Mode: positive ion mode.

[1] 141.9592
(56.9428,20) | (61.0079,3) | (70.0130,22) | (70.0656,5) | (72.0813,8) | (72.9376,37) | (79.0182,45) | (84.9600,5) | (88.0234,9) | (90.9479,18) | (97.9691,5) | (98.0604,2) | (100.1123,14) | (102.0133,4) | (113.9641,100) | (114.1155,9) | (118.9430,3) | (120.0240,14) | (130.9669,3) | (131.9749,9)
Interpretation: Reads as iron adduct ion (FeC3H4NO2+). RT = 3.6 min

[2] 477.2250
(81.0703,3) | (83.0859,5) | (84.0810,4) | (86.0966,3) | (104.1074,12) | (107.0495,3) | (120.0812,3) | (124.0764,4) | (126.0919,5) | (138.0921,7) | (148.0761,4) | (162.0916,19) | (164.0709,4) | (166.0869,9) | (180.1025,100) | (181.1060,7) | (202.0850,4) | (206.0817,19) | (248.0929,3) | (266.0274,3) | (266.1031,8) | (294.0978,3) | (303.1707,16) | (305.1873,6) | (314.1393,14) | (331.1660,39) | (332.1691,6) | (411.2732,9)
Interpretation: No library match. Candidate ion formulas, none certain: C24H33N2O8+, score 0.21. Losses from the precursor: C6H10O4 to 331.1660. Low-mass fragments fit 138.0921 C8H12NO+, 126.0919 C7H12NO+, 104.1074 C5H14NO+. RT = 3.6 min

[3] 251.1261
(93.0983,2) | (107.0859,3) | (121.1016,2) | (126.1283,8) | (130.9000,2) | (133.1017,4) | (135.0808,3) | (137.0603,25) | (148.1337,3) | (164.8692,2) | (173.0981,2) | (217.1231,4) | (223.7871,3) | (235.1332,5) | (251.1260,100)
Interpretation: Ion formula probably C12H20NaO4+. A better scan would help confirm this. RT = 3.7 min.
Peaks:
107.0859 C8H11+
121.1016 C9H13+
133.1017 C10H13+
135.0808 C9H11O+
137.0603 C8H9O2+
251.1260 C12H20NaO4+ precursor

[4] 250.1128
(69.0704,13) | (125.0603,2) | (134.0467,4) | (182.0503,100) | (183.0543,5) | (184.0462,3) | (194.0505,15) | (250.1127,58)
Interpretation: Tentatively N-(3-methylbut-2-enyl)-2-methylsulfanyl-7H-purin-6-amine, CSc1nc(NCC=C(C)C)c2[nH]cnc2n1 (C11H15N5S, [M+H]+). RT = 3.7 min.
Structure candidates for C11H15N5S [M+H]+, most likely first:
N-(3-methylbut-2-enyl)-2-methylsulfanyl-7H-purin-6-amine, CSc1nc(NCC=C(C)C)c2[nH]cnc2n1 0.62
none of these 0.38
Peaks:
69.0704 C5H9+
182.0503 C6H8N5S+ (loss of C5H8)
194.0505 C7H8N5S+ (loss of C4H8)
250.1127 C11H16N5S+ precursor

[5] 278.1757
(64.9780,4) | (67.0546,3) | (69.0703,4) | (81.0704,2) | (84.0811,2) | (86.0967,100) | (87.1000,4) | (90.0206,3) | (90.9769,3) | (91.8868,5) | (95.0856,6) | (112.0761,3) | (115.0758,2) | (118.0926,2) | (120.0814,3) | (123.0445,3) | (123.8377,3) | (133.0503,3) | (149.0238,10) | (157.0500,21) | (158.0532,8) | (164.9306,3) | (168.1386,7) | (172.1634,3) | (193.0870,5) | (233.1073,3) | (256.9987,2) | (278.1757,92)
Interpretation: Likely O=C(CCCCc1ccc(O)c(O)c1)N1CCCCC1 (C16H23NO3, [M+H]+). Likely class: Piperidines. RT = 3.6 min.
Structure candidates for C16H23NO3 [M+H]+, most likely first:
O=C(CCCCc1ccc(O)c(O)c1)N1CCCCC1 0.75
none of these 0.25
Peaks:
86.0967 C5H12N+
95.0856 C7H11+
149.0238 C8H5O3+
168.1386 C10H18NO+
193.0870 C11H13O3+ (loss of C5H11N)
278.1757 C16H24NO3+ precursor

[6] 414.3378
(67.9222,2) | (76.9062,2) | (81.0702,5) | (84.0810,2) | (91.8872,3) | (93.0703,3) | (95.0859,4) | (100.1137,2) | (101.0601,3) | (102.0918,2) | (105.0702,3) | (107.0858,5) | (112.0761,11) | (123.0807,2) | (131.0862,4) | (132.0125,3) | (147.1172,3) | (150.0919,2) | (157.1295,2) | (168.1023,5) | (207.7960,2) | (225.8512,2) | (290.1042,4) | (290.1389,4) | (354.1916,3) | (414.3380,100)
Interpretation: Ion formula probably C27H44NO2+. RT = 3.7 min.
Structure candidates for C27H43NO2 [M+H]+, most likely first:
CC(CN1CCCC(=O)C1)C1CCC2C3CC=C4CC(O)CCC4(C)C3CCC12C 0.14
CC(CN1CCC(=O)CC1)C1CCC2C3CC=C4CC(O)CCC4(C)C3CCC12C 0.10
CC(C)CCCC(C)C1CCC2C3CC(=O)C4=CC(=NO)CCC4(C)C3CCC12C 0.09
none of these 0.67
Peaks:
81.0702 C6H9+
84.0810 C5H10N+
93.0703 C7H9+
95.0859 C7H11+
101.0601 C5H9O2+
102.0918 C5H12NO+
105.0702 C8H9+
107.0858 C8H11+
112.0761 C6H10NO+
123.0807 C8H11O+
131.0862 C10H11+
147.1172 C11H15+
150.0919 C9H12NO+
168.1023 C9H14NO2+
414.3380 C27H44NO2+ precursor

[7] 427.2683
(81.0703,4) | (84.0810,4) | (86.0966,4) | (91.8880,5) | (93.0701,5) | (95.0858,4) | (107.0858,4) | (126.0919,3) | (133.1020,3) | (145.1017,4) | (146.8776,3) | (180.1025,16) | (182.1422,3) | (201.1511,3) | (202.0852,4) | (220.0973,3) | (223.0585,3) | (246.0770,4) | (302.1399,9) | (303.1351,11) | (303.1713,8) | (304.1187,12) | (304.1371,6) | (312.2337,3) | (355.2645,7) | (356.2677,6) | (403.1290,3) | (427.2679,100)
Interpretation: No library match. No confident formula. Low-mass fragments fit 145.1017 C11H13+, 133.1020 C10H13+, 126.0919 C7H12NO+, 107.0858 C8H11+, 95.0858 C7H11+, 93.0701 C7H9+, 86.0966 C5H12N+, 84.0810 C5H10N+, 81.0703 C6H9+. RT = 3.7 min

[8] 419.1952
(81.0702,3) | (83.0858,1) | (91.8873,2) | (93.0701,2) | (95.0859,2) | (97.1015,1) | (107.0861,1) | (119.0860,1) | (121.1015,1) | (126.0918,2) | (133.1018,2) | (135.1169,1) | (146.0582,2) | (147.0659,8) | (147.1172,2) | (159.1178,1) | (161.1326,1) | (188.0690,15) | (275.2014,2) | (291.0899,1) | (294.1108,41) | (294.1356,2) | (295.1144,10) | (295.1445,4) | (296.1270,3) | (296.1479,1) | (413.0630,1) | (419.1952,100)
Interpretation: Ion formula probably C23H28N2NaO4+. RT = 3.7 min.
Peaks:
81.0702 C6H9+
93.0701 C7H9+
133.1018 C10H13+
147.0659 C6H11O4+
188.0690 C9H11NNaO2+
294.1108 C16H17NNaO3+
295.1445 C18H19N2O2+
296.1270 C16H19NNaO3+
419.1952 C23H28N2NaO4+ precursor

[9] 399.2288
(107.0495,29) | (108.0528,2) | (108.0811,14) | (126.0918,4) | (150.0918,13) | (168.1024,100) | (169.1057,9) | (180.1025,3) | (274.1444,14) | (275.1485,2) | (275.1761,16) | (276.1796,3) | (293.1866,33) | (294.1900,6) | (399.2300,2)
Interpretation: Ion C23H31N2O4+, likely [M+H]+ of C23H30N2O4; structure open. RT = 3.8 min.
Peaks:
107.0495 C7H7O+
108.0811 C7H10N+
126.0918 C7H12NO+
150.0918 C9H12NO+
168.1024 C9H14NO2+
274.1444 C16H20NO3+
275.1761 C16H23N2O2+
293.1866 C16H25N2O3+
399.2300 C23H31N2O4+ precursor

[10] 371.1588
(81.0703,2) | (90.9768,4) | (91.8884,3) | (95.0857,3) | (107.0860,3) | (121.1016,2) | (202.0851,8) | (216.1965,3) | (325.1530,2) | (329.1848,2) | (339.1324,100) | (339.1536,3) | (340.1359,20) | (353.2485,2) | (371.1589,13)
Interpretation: Ion formula probably C18H24N2NaO5+. RT = 3.7 min.
Peaks:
202.0851 C10H13NNaO2+
339.1324 C17H20N2NaO4+ (loss of CH4O)
371.1589 C18H24N2NaO5+ precursor

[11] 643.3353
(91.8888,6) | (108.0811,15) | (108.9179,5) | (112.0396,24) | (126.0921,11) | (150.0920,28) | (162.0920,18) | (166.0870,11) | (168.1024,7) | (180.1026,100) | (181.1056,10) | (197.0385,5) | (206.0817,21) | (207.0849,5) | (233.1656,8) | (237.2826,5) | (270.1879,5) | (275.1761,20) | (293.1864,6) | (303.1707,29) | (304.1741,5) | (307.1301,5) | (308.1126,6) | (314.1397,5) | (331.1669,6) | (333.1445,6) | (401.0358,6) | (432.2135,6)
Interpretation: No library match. Candidate ion formulas, none certain: C33H47N4O9+, score 0.09. Low-mass fragments fit 166.0870 C9H12NO2+, 150.0920 C9H12NO+, 126.0921 C7H12NO+, 112.0396 C5H6NO2+, 108.0811 C7H10N+. RT = 3.8 min

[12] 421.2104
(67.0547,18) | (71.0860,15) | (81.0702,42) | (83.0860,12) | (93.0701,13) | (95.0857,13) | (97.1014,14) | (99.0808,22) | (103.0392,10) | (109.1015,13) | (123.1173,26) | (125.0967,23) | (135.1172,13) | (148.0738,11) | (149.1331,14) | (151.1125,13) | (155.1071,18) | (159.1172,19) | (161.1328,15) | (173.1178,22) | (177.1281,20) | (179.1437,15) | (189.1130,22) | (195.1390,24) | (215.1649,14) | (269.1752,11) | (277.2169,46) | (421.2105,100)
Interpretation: Ion C23H30N2NaO4+, likely [M+Na]+ of C23H30N2O4; structure open. Another ion of the same compound would help confirm this. RT = 3.8 min.
Peaks:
67.0547 C5H7+
71.0860 C5H11+
81.0702 C6H9+
83.0860 C6H11+
93.0701 C7H9+
95.0857 C7H11+
97.1014 C7H13+
99.0808 C6H11O+
103.0392 C4H7O3+
109.1015 C8H13+
123.1173 C9H15+
125.0967 C8H13O+
135.1172 C10H15+
148.0738 C7H11NNaO+
149.1331 C11H17+
151.1125 C10H15O+
155.1071 C9H15O2+
159.1172 C12H15+
161.1328 C12H17+
173.1178 C9H17O3+
177.1281 C12H17O+
179.1437 C12H19O+
189.1130 C9H17O4+
195.1390 C12H19O2+
215.1649 C12H23O3+
269.1752 C15H25O4+
421.2105 C23H30N2NaO4+ precursor

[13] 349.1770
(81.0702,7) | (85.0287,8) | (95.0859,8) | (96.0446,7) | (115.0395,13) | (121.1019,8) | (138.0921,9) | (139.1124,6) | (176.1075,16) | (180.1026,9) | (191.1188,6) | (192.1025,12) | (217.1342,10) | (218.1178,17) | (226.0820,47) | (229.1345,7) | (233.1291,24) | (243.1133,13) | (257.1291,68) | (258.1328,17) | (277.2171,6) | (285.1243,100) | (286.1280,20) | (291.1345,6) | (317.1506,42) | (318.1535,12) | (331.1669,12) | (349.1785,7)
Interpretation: Ion C18H25N2O5+, likely [M+H]+ of C18H24N2O5; structure open. A better scan would help confirm this. RT = 3.6 min.
Peaks:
81.0702 C6H9+
85.0287 C4H5O2+
95.0859 C7H11+
96.0446 C5H6NO+
115.0395 C5H7O3+
121.1019 C9H13+
138.0921 C8H12NO+
139.1124 C9H15O+
176.1075 C11H14NO+
180.1026 C10H14NO2+
191.1188 C11H15N2O+
192.1025 C11H14NO2+
217.1342 C13H17N2O+
218.1178 C13H16NO2+
229.1345 C14H17N2O+
233.1291 C13H17N2O2+
243.1133 C14H15N2O2+
257.1291 C15H17N2O2+ (loss of C3H8O3)
285.1243 C16H17N2O3+ (loss of C2H8O2)
291.1345 C15H19N2O4+ (loss of C3H6O)
317.1506 C17H21N2O4+ (loss of CH4O)
331.1669 C18H23N2O4+ (loss of H2O)
349.1785 C18H25N2O5+ precursor

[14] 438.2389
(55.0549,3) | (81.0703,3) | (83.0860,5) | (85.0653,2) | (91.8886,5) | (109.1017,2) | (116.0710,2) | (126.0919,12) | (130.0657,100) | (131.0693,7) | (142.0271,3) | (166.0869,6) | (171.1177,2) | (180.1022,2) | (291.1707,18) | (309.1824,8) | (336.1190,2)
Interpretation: Ion C25H32N3O4+, likely [M+H]+ of C25H31N3O4; structure open. RT = 3.7 min.
Peaks:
83.0860 C6H11+
126.0919 C7H12NO+
130.0657 C9H8N+
166.0869 C9H12NO2+
291.1707 C16H23N2O3+
309.1824 C16H25N2O4+

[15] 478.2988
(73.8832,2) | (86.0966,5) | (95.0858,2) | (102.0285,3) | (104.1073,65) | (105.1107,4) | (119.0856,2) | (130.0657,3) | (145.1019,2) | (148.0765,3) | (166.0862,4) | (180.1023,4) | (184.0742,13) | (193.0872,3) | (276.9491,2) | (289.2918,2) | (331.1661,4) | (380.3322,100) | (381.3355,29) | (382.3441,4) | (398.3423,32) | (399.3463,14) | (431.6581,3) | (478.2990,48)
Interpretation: Ion formula probably C27H44NO4S+. Likely class: Steroids and steroid derivatives. RT = 3.7 min.
Peaks:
86.0966 C5H12N+
104.1073 C5H14NO+
180.1023 C10H14NO2+
184.0742 C9H12O4+•
380.3322 C27H42N+ (loss of H2O4S)
398.3423 C27H44NO+ (loss of SO3)
478.2990 C27H44NO4S+ precursor

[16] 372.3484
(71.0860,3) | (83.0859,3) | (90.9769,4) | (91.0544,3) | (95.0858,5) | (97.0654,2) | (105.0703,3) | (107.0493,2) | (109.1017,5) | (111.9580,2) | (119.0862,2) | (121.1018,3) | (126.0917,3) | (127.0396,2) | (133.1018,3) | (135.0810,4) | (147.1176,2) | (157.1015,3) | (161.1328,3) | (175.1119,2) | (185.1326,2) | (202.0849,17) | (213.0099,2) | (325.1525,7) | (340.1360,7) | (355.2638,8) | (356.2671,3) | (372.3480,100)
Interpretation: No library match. No confident formula. Low-mass fragments fit 161.1328 C12H17+, 157.1015 C12H13+, 147.1176 C11H15+, 135.0810 C9H11O+, 133.1018 C10H13+, 127.0396 C6H7O3+, 126.0917 C7H12NO+, 121.1018 C9H13+, 119.0862 C9H11+, 109.1017 C8H13+, 107.0493 C7H7O+, 105.0703 C8H9+, 97.0654 C6H9O+, 95.0858 C7H11+, 91.0544 C7H7+, 83.0859 C6H11+, 71.0860 C5H11+. RT = 3.7 min

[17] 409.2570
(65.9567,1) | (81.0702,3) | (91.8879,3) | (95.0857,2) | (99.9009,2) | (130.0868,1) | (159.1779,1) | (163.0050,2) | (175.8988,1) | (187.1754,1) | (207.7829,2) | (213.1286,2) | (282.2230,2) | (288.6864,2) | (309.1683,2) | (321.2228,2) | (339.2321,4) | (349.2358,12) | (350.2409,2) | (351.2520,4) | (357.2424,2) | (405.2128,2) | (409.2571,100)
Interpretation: Ion formula probably C21H38NaO6+. RT = 3.8 min

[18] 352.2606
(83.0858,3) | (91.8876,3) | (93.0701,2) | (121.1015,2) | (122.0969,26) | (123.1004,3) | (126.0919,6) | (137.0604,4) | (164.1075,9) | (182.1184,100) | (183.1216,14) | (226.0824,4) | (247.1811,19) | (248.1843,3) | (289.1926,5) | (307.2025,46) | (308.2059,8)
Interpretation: Ion formula probably C19H34N3O3+. RT = 3.7 min.
Peaks:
122.0969 C8H12N+
126.0919 C7H12NO+
164.1075 C10H14NO+
182.1184 C10H16NO2+
247.1811 C15H23N2O+
289.1926 C17H25N2O2+ (loss of C2H9NO)
307.2025 C17H27N2O3+ (loss of C2H7N)

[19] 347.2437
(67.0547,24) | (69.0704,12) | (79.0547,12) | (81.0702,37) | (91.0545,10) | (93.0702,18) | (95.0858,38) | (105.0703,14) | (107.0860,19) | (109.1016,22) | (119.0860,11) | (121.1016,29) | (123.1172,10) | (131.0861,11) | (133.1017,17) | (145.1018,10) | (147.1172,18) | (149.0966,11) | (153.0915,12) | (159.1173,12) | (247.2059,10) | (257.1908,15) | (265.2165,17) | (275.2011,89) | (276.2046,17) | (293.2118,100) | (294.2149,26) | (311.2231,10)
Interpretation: Ion C18H35O6+, likely [M+H]+ of C18H34O6; structure open. Likely class: Fatty Acyls. RT = 3.8 min.
Structure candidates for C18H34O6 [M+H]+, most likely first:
Phloionic acid, O=C(O)CCCCCCCC(O)C(O)CCCCCCCC(=O)O 0.30
none of these 0.70
Peaks:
67.0547 C5H7+
69.0704 C5H9+
79.0547 C6H7+
81.0702 C6H9+
91.0545 C7H7+
93.0702 C7H9+
95.0858 C7H11+
105.0703 C8H9+
107.0860 C8H11+
109.1016 C8H13+
119.0860 C9H11+
121.1016 C9H13+
123.1172 C9H15+
131.0861 C10H11+
133.1017 C10H13+
145.1018 C11H13+
147.1172 C11H15+
149.0966 C10H13O+
153.0915 C9H13O2+
159.1173 C12H15+
247.2059 C17H27O+
257.1908 C18H25O+ (loss of H10O5)
265.2165 C17H29O2+ (loss of CH6O4)
275.2011 C18H27O2+ (loss of H8O4)
293.2118 C18H29O3+ (loss of 3 H2O)
311.2231 C18H31O4+ (loss of 2 H2O)

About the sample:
Organism: Homo sapiens
Instrument: Q Exactive
Material form: aqueous
Treatment: omnivore diet
Method: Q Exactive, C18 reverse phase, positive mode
Material: feces
Extract: methanol-water (1:1)
Title: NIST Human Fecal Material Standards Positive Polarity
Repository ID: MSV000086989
